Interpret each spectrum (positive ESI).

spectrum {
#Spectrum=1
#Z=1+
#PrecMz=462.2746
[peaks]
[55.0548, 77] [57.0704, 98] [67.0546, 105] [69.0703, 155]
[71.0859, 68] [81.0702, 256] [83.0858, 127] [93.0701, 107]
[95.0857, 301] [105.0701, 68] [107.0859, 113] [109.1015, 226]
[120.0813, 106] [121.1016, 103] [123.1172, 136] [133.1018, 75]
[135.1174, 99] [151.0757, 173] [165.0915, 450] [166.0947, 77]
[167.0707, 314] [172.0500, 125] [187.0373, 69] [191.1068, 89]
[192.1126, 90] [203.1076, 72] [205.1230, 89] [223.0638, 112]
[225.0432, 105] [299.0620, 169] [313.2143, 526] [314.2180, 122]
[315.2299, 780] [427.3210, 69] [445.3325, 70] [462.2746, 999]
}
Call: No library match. No formula scored well. Low-mass fragments fit 123.1172 C9H15+, 109.1015 C8H13+, 95.0857 C7H11+, 81.0702 C6H9+, 69.0703 C5H9+. RT 333 s.

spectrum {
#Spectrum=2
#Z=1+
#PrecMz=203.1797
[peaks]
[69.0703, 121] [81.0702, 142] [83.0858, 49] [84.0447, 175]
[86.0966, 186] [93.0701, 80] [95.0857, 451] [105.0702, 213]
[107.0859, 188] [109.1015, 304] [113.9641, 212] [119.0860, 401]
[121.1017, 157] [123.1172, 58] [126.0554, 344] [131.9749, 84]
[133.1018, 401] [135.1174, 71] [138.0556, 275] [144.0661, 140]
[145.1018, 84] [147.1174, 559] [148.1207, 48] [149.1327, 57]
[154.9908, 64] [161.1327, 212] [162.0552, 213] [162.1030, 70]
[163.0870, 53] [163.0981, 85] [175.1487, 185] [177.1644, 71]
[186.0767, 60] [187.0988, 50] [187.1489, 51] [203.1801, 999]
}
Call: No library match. No formula scored well. Neutral losses: C2H4 to 175.1487, C3H6 to 161.1327, C4H8 to 147.1174, C5H8 to 135.1174. Low-mass fragments fit 147.1174 C11H15+, 133.1018 C10H13+, 119.0860 C9H11+, 109.1015 C8H13+, 95.0857 C7H11+. RT 329 s.

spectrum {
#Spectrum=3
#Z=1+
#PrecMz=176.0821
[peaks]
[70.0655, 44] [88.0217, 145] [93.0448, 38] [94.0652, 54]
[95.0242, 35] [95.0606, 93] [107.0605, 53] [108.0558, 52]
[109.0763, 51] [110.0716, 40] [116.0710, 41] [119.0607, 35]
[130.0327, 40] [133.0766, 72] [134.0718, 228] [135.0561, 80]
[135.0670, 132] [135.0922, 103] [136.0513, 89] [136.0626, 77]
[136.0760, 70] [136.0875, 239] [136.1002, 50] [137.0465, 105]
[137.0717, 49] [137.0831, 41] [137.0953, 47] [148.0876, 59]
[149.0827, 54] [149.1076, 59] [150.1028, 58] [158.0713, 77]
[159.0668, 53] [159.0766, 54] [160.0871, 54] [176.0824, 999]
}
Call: Assigned ions: 158.0713 C9H8N3+, 136.0513 C6H6N3O+, 135.0561 C7H7N2O+, 134.0718 C7H8N3+, 133.0766 C8H9N2+, 95.0606 C5H7N2+. Ion formula probably C9H10N3O+. Confidence 0.52. RT 457 s.

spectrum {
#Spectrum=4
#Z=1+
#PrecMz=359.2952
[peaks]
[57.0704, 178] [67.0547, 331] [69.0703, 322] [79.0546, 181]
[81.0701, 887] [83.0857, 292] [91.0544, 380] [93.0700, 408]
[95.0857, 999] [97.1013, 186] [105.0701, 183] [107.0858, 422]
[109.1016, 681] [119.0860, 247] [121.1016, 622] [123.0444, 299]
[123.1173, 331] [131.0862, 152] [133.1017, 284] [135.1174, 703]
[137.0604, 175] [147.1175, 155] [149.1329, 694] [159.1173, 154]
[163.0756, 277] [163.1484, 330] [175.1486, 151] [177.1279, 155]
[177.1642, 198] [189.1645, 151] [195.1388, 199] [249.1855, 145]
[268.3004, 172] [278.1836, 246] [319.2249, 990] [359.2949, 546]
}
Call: [M+H-H2O]+ of C24H40O3; best candidate, uncertain: Lithocholic acid, CC(CCC(=O)O)C1CCC2C3CCC4CC(O)CCC4(C)C3CCC12C. Likely class: Steroids and steroid derivatives. Confidence 0.59. RT 322 s.
Structure candidates for C24H40O3 [M+H-H2O]+, most likely first: Lithocholic acid, CC(CCC(=O)O)C1CCC2C3CCC4CC(O)CCC4(C)C3CCC12C: 0.59; CC(CCC(=O)O)C1CCC2C3CCC4CCCC(O)C4(C)C3CCC12C: 0.04; 7alpha-Hydroxy-5beta-cholan-24-oic Acid, CC(CCC(=O)O)C1CCC2C3C(O)CC4CCCCC4(C)C3CCC12C: 0.03; none of these: 0.34

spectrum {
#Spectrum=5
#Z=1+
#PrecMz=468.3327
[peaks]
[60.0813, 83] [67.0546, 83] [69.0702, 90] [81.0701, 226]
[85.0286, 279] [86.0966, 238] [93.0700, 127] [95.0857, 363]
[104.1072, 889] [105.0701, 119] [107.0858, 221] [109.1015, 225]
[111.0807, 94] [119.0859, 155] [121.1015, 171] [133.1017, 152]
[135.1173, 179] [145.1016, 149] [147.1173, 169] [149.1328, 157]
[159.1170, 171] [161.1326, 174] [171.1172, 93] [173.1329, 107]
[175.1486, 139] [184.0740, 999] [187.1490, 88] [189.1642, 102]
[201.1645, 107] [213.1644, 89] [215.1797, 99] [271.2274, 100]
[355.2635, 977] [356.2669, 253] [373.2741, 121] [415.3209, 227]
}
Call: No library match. No formula scored well. Low-mass fragments fit 104.1072 C5H14NO+, 95.0857 C7H11+, 86.0966 C5H12N+, 85.0286 C4H5O2+, 81.0701 C6H9+. Often a marker: 104.1072 (choline), 85.0286 (the acylcarnitine marker); isomers are possible. RT 292 s.

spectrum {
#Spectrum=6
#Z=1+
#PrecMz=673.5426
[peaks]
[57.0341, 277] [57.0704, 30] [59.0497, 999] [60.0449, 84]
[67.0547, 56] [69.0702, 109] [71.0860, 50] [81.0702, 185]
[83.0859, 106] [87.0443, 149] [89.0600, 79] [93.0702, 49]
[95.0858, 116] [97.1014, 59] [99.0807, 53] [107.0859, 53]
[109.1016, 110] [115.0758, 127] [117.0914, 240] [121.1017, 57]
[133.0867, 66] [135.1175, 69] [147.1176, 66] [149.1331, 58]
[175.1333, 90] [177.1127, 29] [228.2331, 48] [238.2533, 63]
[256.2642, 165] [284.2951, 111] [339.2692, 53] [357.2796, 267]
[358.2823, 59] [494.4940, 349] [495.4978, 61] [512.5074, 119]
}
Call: Ion formula probably C42H73O6+. Confidence 0.84. RT 382 s.

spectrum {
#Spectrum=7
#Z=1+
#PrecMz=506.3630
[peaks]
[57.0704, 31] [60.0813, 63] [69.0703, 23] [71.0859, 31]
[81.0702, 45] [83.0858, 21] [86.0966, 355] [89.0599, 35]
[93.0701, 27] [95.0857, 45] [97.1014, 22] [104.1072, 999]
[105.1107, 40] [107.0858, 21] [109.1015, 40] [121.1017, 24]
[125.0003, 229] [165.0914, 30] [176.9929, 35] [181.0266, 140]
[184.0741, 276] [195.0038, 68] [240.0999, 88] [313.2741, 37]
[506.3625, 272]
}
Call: Likely formula C26H52NO6P ([M+H]+, ion C26H53NO6P+). Likely class: Glycerophospholipids. Confidence 0.91. RT 318 s.

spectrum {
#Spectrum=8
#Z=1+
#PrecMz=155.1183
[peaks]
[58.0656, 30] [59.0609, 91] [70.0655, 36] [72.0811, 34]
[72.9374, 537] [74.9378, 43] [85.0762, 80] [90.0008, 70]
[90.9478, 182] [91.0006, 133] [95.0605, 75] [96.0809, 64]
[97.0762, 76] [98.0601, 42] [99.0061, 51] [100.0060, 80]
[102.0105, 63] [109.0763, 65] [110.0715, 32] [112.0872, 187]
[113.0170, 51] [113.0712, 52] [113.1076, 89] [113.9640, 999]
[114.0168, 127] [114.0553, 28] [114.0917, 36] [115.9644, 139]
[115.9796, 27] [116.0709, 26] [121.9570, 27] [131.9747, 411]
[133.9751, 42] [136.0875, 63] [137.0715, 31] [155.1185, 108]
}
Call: Ion formula probably C8H15N2O+. Another ion of the same compound would help confirm this. Much of the strong signal is not assigned to this ion. RT 463 s.

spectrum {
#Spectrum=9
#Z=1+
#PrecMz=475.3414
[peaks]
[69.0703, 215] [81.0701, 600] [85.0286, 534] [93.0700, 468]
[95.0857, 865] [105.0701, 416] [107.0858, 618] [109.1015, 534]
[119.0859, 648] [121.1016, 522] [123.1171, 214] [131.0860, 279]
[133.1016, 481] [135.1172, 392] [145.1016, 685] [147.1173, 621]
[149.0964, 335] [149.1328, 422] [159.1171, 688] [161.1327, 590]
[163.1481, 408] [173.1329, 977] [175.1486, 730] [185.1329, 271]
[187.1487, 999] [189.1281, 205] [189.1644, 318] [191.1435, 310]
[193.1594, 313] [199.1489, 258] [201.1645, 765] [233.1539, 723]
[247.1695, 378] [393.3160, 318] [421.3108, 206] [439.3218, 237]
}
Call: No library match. No formula scored well. Neutral losses: 2 H2O to 439.3218, 3 H2O to 421.3108. Low-mass fragments fit 173.1329 C13H17+, 159.1171 C12H15+, 145.1016 C11H13+, 119.0859 C9H11+, 95.0857 C7H11+. RT 255 s.

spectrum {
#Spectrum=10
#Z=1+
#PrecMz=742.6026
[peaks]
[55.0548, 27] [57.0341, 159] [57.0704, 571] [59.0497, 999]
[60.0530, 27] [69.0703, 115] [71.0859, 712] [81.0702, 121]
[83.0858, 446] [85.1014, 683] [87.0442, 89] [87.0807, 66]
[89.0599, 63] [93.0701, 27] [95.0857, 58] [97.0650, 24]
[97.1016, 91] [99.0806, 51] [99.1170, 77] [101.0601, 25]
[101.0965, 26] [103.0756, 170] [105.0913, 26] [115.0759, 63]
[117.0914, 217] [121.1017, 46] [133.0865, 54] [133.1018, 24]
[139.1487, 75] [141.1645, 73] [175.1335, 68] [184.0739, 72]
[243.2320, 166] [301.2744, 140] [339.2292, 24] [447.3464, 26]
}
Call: Fragment formulas: 71.0859 C5H11+, 59.0497 C3H7O+. Likely formula C39H80O11 ([M+NH4]+, ion C39H84NO11+). Likely class: Organooxygen compounds. Confidence 0.80. RT 360 s.
Structure candidates for C39H80O11 [M+NH4]+, most likely first: CCCCCCCCCCCCCOCC(C)OCC(C)OCC(C)OCC(C)OCC(C)OCC(C)OCCOCCOCCOCCO: 0.23; CCCCCCCCCCCCCCCOCC(C)OCC(C)OCC(C)OCC(C)OCCOCCOCCOCCOCCOCCO: 0.07; CCCCCCCCCCCCCCOCC(C)OCC(C)OCC(C)OCC(C)OCC(C)OCCOCCOCCOCCOCCO: 0.04; none of these: 0.66

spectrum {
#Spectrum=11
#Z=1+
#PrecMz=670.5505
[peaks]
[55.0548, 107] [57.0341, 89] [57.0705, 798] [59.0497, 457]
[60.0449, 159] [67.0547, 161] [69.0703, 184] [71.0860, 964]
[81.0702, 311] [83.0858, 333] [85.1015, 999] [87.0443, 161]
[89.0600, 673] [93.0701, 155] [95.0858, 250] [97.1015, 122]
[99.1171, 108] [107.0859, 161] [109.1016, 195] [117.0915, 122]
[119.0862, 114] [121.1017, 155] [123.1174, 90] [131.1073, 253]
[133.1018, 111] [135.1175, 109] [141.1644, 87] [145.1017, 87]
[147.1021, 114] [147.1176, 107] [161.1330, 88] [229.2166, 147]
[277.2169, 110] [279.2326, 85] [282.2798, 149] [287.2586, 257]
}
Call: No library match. No formula scored well. Low-mass fragments fit 89.0600 C4H9O2+, 85.1015 C6H13+, 71.0860 C5H11+, 59.0497 C3H7O+, 57.0705 C4H9+. Often a marker: 89.0600 (polyethylene glycol unit); isomers are possible. RT 347 s.

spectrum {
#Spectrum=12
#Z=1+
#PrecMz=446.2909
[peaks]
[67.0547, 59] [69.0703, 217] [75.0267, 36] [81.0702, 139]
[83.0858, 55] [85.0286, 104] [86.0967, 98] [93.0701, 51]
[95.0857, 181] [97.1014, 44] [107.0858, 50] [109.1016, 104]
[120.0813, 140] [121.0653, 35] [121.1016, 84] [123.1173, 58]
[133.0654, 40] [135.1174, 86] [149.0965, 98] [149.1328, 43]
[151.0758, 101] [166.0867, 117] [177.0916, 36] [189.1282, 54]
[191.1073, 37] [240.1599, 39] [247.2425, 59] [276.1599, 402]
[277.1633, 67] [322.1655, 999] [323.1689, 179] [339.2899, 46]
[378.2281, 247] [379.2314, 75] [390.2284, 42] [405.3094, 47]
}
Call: Likely formula C26H39NO5 ([M+H]+, ion C26H40NO5+). Confidence 0.71. RT 317 s.

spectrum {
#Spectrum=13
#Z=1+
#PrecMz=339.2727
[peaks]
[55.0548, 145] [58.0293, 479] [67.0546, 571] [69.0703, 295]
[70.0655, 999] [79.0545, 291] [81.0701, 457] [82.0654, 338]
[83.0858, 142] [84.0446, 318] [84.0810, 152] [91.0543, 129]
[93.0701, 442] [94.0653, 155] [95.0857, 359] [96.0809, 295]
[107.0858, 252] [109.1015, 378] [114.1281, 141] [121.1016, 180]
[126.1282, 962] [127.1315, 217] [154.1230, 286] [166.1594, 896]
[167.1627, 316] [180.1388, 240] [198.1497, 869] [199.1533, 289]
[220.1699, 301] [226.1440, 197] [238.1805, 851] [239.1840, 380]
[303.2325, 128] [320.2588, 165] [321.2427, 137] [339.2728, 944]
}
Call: Ion formula probably C20H36NO3+. What was isolated is the M+1 isotope of that ion. Confidence 0.82. RT 340 s.

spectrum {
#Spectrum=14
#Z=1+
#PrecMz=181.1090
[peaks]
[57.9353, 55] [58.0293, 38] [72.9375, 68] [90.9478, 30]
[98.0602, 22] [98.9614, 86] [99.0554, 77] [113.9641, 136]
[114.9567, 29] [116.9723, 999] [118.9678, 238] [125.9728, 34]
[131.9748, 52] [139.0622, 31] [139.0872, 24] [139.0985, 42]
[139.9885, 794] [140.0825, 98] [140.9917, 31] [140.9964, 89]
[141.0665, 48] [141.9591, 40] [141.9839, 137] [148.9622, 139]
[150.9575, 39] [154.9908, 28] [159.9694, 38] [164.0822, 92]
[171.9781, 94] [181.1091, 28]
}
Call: Ion formula probably C8H13N4O+. Another ion of the same compound would help confirm this. Much of the strong signal is not assigned to this ion. RT 435 s.

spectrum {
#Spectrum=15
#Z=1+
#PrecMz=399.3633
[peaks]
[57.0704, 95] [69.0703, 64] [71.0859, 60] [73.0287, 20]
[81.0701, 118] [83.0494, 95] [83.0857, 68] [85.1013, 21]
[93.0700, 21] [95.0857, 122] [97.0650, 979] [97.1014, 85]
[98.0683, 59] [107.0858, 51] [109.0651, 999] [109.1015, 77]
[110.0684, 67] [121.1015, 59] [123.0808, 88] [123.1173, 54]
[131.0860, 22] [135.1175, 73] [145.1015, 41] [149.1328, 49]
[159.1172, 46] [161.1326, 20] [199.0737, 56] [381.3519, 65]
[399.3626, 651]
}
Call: [M+H]+ of C28H46O; best candidate, uncertain: campest-4-en-3-one, CC(C)C(C)CCC(C)C1CCC2C3CCC4=CC(=O)CCC4(C)C3CCC12C. Likely class: Steroids and steroid derivatives. Confidence 0.69. RT 427 s.
Structure candidates for C28H46O [M+H]+, most likely first: campest-4-en-3-one, CC(C)C(C)CCC(C)C1CCC2C3CCC4=CC(=O)CCC4(C)C3CCC12C: 0.69; CCC(C)CCCC(C)C1CCC2C3CCC4=CC(=O)CCC4(C)C3CCC12C: 0.03; none of these: 0.28

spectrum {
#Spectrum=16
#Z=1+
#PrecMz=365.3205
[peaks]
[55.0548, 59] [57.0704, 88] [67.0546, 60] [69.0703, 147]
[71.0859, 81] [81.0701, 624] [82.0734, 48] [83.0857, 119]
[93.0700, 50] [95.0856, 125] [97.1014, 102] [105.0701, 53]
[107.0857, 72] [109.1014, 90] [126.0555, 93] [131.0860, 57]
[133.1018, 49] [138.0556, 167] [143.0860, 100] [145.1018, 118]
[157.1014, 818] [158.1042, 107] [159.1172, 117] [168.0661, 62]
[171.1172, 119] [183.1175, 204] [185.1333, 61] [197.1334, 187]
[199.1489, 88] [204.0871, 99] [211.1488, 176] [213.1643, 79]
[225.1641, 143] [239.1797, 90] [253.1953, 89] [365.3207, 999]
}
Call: Likely formula C27H44O2 ([M+H-2H2O]+, ion C27H41+). Likely class: Steroids and steroid derivatives. Confidence 0.82. RT 460 s.

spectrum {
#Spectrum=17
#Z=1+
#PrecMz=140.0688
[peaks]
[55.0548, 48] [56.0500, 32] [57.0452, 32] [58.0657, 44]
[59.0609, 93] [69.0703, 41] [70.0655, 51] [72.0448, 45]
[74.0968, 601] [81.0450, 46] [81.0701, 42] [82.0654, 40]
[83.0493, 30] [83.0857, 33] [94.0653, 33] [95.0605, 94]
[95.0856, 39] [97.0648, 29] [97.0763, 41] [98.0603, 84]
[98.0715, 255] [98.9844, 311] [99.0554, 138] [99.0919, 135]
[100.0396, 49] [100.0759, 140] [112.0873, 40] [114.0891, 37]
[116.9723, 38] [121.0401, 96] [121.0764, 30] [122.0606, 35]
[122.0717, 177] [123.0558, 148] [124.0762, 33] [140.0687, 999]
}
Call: Ion formula probably C5H11NNaO2+. Another ion of the same compound would help confirm this. RT 324 s.

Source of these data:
Source: Mus musculus
Acquired on: Q-Exactive
Preparation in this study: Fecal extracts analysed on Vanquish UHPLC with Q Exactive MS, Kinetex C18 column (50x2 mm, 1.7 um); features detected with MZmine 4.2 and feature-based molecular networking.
Material: feces
Genotype: Apoe knockout
Data set: ApoEKO IHC mousegut
